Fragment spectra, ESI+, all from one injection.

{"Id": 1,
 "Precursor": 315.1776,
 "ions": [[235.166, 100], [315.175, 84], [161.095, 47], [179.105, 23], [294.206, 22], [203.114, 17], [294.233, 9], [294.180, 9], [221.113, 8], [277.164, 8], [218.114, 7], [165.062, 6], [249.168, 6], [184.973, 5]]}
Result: No confident match or formula. It comes off at 547 s.

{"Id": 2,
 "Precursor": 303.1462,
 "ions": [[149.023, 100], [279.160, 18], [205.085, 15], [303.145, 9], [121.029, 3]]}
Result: Ranked ion formulas (unconfirmed): C13H24N2O4P+ 0.45. It comes off at 566 s.

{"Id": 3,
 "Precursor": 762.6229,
 "ions": [[680.617, 100], [762.620, 54, "C44H85NNaO7+ precursor"], [756.605, 45], [696.582, 18], [643.637, 8, "C42H84NaO2+"], [355.252, 7], [702.596, 6, "C42H81NNaO5+ (C2H4O2 lost)"], [759.600, 5], [640.621, 3], [759.731, 3], [373.257, 2]]}
Result: Best ion formula, uncertain: C44H85NNaO7+. This ion alone may not settle the call. (p = 0.52). It comes off at 554 s.

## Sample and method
Source: Mus musculus
Material: lipid standards
Run type: standard
Method: QTOF positive mode
Project: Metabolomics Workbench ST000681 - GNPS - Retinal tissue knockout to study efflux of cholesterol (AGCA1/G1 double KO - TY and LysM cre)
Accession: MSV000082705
